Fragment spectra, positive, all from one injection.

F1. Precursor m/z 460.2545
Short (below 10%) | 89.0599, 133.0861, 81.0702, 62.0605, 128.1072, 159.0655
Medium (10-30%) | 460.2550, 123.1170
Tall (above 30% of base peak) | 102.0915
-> Ion formula probably C22H38NO9+. A better scan would help confirm this. RT 2.2 min.
Peak assignments: 62.0605 = C2H8NO+; 81.0702 = C6H9+; 89.0599 = C4H9O2+; 102.0915 = C5H12NO+; 123.1170 = C9H15+; 128.1072 = C7H14NO+; 133.0861 = C6H13O3+; 159.0655 = C7H11O4+; 460.2550 = precursor
Possible structures for C22H37NO9 [M+H]+ (probability): 13% COC(=O)CCC(=O)OC1CC(C)(C)N(CCOC(=O)CCC(=O)OCCO)C(C)(C)C1 (in silico); 87% something else

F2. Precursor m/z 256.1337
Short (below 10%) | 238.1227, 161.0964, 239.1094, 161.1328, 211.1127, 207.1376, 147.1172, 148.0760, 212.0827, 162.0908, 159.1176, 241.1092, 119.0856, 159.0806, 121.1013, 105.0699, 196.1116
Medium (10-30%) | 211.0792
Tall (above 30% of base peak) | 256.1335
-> Ion formula probably C16H18NO2+. RT 2.2 min.

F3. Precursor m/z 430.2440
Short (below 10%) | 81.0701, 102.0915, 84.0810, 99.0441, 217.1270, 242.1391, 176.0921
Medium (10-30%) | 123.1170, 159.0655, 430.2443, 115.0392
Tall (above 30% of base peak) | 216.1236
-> Likely COC(=O)CCC(=O)OCCN1C(C)(C)CC(OC(=O)CCC(=O)OC)CC1(C)C (C21H35NO8, [M+H]+). Class: Carboxylic acids and derivatives. RT 2.2 min.
Peak assignments: 81.0701 = C6H9+; 84.0810 = C5H10N+ tetrahydropyridinium (piperidine type); 99.0441 = C5H7O2+; 102.0915 = C5H12NO+; 115.0392 = C5H7O3+ from *C(=O)CCC(=O)OC; 123.1170 = C9H15+; 159.0655 = C7H11O4+ from *CCOC(=O)CCC(=O)OC; 176.0921 = C7H14NO4+; 216.1236 = C10H18NO4+; 242.1391 = C12H20NO4+; 430.2443 = precursor
Possible structures for C21H35NO8 [M+H]+ (probability): 78% COC(=O)CCC(=O)OCCN1C(C)(C)CC(OC(=O)CCC(=O)OC)CC1(C)C; 22% something else

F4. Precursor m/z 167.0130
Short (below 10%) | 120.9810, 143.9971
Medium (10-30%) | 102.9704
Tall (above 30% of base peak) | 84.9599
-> Reads as inorganic or metal-containing ion. RT 2.3 min.

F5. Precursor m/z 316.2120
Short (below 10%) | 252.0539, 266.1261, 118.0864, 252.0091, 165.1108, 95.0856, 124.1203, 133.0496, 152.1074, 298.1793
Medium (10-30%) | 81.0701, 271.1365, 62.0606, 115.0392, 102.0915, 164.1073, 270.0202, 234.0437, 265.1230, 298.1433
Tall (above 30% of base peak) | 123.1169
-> Likely formula C16H29NO5 ([M+H]+, ion C16H30NO5+). RT 2.3 min.
Peak assignments: 62.0606 = C2H8NO+; 81.0701 = C6H9+; 95.0856 = C7H11+; 102.0915 = C5H12NO+; 115.0392 = C5H7O3+; 118.0864 = C5H12NO2+; 123.1169 = C9H15+; 133.0496 = C5H9O4+; 152.1074 = C9H14NO+; 164.1073 = C10H14NO+
Possible structures for C16H29NO5 [M+H]+ (probability): 16% COC(=O)CCC(=O)OC1CC(C)(C)N(CCO)C(C)(C)C1 (in silico); 6% COC(=O)CCC(=O)OCCN1C(C)(C)CC(O)CC1(C)C; 78% something else

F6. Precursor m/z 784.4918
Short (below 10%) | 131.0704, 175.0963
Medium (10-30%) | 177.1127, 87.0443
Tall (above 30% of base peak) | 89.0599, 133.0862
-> Likely HO-PEG17-OH, OCCOCCOCCOCCOCCOCCOCCOCCOCCOCCOCCOCCOCCOCCOCCOCCOCCO (C34H70O18, [M+NH4]+). Class: Organooxygen compounds. RT 2.3 min.
Peak assignments: 87.0443 = C4H7O2+; 89.0599 = C4H9O2+ from *CCOCCO; 131.0704 = C6H11O3+; 133.0862 = C6H13O3+ from *CCOCCOCCO; 175.0963 = C8H15O4+; 177.1127 = C8H17O4+ from *CCOCCOCCOCCO
Possible structures for C34H70O18 [M+NH4]+ (probability): 87% HO-PEG17-OH, OCCOCCOCCOCCOCCOCCOCCOCCOCCOCCOCCOCCOCCOCCOCCOCCOCCO; 13% something else

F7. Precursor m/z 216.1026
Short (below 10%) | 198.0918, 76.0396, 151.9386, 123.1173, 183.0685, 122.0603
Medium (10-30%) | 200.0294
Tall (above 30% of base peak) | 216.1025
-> Ion formula probably C13H14NO2+. A better scan would help confirm this. RT 2.3 min.

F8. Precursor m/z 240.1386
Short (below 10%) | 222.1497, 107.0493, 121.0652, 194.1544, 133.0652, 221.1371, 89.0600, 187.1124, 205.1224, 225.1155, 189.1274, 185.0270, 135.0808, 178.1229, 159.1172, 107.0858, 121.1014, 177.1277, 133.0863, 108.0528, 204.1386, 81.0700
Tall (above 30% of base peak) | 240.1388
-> Ion formula probably C16H18NO+. A better scan would help confirm this. RT 2.4 min.

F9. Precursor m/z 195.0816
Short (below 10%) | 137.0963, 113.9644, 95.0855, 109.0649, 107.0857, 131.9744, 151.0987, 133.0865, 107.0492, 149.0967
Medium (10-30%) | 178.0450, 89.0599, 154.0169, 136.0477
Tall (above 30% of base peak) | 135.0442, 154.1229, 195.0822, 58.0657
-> Ion formula C9H16NaOS+; adduct and structure open. Another ion of the same compound would help confirm this. RT 2.4 min.

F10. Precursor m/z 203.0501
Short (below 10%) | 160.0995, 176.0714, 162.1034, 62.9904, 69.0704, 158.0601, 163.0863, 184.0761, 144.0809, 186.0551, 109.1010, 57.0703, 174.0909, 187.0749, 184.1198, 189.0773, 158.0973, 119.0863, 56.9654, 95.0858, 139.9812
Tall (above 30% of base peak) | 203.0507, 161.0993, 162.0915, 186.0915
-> Ion formula C10H12NaOS+; adduct and structure open. Another ion of the same compound would help confirm this. RT 2.4 min.

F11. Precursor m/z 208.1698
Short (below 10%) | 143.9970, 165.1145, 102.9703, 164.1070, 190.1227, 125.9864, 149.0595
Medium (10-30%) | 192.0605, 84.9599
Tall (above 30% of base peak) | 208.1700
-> Ion formula probably C13H22NO+. Another ion of the same compound would help confirm this. RT 2.4 min.

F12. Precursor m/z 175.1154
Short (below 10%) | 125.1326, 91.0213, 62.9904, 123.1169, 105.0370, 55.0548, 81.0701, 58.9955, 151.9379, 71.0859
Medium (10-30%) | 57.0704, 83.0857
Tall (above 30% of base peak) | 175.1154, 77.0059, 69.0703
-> Likely formula C9H18OS ([M+H]+, ion C9H19OS+). RT 2.5 min.
Peak assignments: 55.0548 = C4H7+; 57.0704 = C4H9+; 58.9955 = C2H3S+; 62.9904 = CH3OS+; 69.0703 = C5H9+; 71.0859 = C5H11+; 77.0059 = C2H5OS+ (loss of C7H14); 81.0701 = C6H9+ (loss of C3H10OS); 83.0857 = C6H11+ (loss of C3H8OS); 91.0213 = C3H7OS+ (loss of C6H12); 105.0370 = C4H9OS+ (loss of C5H10); 123.1169 = C9H15+ (loss of H4OS); 125.1326 = C9H17+ (loss of H2OS); 175.1154 = precursor

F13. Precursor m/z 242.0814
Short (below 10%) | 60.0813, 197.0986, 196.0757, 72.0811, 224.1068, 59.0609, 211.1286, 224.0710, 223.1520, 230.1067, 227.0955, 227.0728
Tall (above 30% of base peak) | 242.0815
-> Ion formula probably C14H12NO3+. RT 2.5 min.

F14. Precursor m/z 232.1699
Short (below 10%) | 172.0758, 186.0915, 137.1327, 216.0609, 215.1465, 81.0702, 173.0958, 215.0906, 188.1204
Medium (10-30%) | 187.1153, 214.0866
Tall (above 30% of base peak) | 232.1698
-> Ion formula probably C15H22NO+. RT 2.5 min.

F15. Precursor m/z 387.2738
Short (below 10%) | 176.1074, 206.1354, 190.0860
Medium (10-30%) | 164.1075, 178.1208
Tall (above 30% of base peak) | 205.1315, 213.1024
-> Ion formula probably C20H36N4NaO2+. RT 2.5 min.
Peak assignments: 164.1075 = C10H14NO+; 176.1074 = C11H14NO+; 178.1208 = C9H17NNaO+; 190.0860 = C11H12NO2+; 205.1315 = C10H18N2NaO+

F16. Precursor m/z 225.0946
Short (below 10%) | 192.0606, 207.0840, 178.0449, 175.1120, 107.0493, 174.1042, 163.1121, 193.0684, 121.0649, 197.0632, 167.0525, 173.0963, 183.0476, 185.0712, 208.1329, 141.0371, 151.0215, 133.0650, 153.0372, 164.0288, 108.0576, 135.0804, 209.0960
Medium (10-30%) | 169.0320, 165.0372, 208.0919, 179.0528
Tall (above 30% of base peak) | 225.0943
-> Likely formula C12H16O2S ([M+H]+, ion C12H17O2S+). RT 2.5 min.
Peak assignments: 107.0493 = C7H7O+; 121.0649 = C8H9O+; 133.0650 = C9H9O+ (loss of C3H8OS); 135.0804 = C9H11O+ (loss of C3H6OS); 141.0371 = C7H9OS+ (loss of C5H8O); 151.0215 = C8H7OS+ (loss of C4H10O); 153.0372 = C8H9OS+ (loss of C4H8O); 163.1121 = C11H15O+ (loss of CH2OS); 165.0372 = C9H9OS+ (loss of C3H8O); 167.0525 = C9H11OS+ (loss of C3H6O); 169.0320 = C8H9O2S+ (loss of C4H8); 173.0963 = C12H13O+ (loss of H4OS); 174.1042 = C12H14O+•; 175.1120 = C12H15O+ (loss of H2OS); 178.0449 = C10H10OS+•; 179.0528 = C10H11OS+ (loss of C2H6O); 183.0476 = C9H11O2S+ (loss of C3H6); 192.0606 = C11H12OS+•; 193.0684 = C11H13OS+ (loss of CH4O); 197.0632 = C10H13O2S+ (loss of C2H4); 207.0840 = C12H15OS+ (loss of H2O); 208.0919 = C12H16OS+•; 225.0943 = precursor

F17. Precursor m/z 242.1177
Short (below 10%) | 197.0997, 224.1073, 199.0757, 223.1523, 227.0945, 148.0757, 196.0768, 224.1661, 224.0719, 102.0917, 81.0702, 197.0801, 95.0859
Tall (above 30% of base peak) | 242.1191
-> Ion formula C15H16NO2+; adduct and structure open. RT 2.5 min.
Peak assignments: 81.0702 = C6H9+; 95.0859 = C7H11+; 148.0757 = C9H10NO+ (loss of C6H6O); 196.0768 = C13H10NO+ (loss of C2H6O); 199.0757 = C13H11O2+ (loss of C2H5N); 224.1073 = C15H14NO+ (loss of H2O); 227.0945 = C14H13NO2+•; 242.1191 = precursor
Possible structures for C15H15NO2 [M+H]+ (probability): 17% Mefenamic acid, Cc1cccc(Nc2ccccc2C(=O)O)c1C; 83% something else

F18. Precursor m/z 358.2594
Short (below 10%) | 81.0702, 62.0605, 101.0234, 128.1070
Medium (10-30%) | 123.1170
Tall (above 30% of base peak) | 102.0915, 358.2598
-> Ion formula probably C19H36NO5+. RT 2.6 min.
Peak assignments: 62.0605 = C2H8NO+; 81.0702 = C6H9+; 101.0234 = C4H5O3+; 102.0915 = C5H12NO+; 123.1170 = C9H15+; 128.1070 = C7H14NO+; 358.2598 = precursor
Possible structures for C19H35NO5 [M+H]+ (probability): 12% CCCCOC(=O)CCC(=O)OC1CC(C)(C)N(CCO)C(C)(C)C1 (in silico); 88% something else

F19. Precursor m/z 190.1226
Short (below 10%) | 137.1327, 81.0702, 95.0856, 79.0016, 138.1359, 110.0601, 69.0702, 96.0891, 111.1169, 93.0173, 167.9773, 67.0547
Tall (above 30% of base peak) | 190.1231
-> Ion formula probably C12H16NO+. RT 2.6 min.

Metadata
Source given for the study: environmental samples
Instrument: Q Exactive
Preparation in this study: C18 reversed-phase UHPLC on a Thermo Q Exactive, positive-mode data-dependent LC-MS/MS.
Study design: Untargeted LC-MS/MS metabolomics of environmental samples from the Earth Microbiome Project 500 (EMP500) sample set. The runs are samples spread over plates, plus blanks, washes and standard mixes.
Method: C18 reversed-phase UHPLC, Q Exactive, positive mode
Title: EMP 500 Metabolomics
Keywords: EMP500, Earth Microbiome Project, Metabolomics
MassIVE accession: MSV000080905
